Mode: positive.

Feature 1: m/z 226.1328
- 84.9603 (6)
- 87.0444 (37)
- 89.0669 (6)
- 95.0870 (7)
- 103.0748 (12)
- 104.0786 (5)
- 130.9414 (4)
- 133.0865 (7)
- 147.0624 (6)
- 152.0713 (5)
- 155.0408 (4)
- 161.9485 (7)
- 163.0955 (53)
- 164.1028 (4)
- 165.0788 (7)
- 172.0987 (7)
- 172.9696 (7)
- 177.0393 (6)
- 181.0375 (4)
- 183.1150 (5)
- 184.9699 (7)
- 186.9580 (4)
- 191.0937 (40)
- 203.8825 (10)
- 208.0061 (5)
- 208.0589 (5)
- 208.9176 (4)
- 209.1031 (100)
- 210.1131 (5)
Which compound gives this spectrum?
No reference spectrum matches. No formula scored well. By mass alone: 152.0713 C8H10NO2+. Retention time: 1.0 min.

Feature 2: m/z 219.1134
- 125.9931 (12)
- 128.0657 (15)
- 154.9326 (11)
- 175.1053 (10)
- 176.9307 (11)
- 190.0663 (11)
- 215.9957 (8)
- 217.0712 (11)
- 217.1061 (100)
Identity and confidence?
Tentative composition C12H15N2O2+. This scan alone may not settle the call. Retention time: 1.0 min.

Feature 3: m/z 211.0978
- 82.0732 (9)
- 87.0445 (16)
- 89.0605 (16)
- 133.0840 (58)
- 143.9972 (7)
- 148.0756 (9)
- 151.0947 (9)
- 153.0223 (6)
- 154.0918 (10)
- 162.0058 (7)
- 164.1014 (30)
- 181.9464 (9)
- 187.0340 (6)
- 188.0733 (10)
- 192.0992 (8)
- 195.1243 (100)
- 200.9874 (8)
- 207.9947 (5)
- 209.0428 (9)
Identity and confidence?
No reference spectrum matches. No formula scored well. By mass alone: 89.0605 C4H9O2+, 87.0445 C4H7O2+. Retention time: 1.0 min.

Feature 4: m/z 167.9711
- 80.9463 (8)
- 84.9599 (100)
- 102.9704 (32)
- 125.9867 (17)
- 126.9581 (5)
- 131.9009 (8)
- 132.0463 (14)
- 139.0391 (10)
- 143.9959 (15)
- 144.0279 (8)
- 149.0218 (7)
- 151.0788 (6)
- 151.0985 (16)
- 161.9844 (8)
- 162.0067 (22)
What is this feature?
Likely inorganic or metal-containing ion. Confidence 0.80. Retention time: 1.2 min.

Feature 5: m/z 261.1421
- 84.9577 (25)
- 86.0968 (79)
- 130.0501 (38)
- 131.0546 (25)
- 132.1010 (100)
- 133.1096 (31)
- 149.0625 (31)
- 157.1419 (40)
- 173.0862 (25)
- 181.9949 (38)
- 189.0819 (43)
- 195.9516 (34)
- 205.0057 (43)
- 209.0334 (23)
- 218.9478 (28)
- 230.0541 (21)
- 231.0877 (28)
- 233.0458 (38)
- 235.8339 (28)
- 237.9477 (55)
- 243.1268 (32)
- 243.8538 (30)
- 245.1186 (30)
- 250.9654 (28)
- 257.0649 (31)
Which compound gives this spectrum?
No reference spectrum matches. No formula scored well. By mass alone: 86.0968 C5H12N+. Retention time: 1.8 min.

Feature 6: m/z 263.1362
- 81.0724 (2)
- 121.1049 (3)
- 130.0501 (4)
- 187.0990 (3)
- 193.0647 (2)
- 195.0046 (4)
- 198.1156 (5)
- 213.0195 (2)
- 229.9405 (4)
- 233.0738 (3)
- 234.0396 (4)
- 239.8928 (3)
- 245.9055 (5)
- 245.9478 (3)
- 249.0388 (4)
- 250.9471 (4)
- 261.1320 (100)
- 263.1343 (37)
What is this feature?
Tentative composition C12H20N2NaO3+. This ion alone may not settle the call. Retention time: 1.8 min.

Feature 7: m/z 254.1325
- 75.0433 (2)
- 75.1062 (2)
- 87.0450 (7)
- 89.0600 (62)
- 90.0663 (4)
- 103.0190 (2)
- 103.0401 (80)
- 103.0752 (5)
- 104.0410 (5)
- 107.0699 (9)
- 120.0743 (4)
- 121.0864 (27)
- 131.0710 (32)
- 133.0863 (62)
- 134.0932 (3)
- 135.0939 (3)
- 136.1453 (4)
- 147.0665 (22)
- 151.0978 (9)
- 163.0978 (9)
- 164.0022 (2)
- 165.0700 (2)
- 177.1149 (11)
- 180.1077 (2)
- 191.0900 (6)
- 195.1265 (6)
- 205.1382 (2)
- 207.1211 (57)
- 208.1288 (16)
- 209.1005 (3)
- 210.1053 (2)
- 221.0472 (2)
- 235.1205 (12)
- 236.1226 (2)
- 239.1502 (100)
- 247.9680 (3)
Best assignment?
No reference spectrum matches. No formula scored well. By mass alone: 107.0699 C4H11O3+. Retention time: 1.8 min.

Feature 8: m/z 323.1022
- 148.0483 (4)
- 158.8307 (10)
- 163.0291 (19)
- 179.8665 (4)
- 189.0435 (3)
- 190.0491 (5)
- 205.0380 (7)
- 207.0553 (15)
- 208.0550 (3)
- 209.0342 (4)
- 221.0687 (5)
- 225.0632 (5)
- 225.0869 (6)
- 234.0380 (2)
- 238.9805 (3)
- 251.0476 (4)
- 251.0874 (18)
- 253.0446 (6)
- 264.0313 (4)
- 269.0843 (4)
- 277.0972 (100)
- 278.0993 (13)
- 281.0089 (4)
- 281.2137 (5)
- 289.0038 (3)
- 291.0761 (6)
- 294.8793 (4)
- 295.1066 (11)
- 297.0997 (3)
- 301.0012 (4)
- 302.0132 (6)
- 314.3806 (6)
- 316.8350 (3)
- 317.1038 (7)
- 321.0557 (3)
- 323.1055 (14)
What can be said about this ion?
C18H15N2O4+; most likely C18H14N2O4 as [M+H]+. No structure assigned. Confidence 0.83. Retention time: 1.8 min.

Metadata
Sample origin: Homo sapiens
Instrument: maXis
Study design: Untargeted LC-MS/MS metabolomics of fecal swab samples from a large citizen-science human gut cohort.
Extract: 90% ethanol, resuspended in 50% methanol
Material: feces
Clinical group: healthy
Project: AmericanGut3K dataset
Tags: Fecal
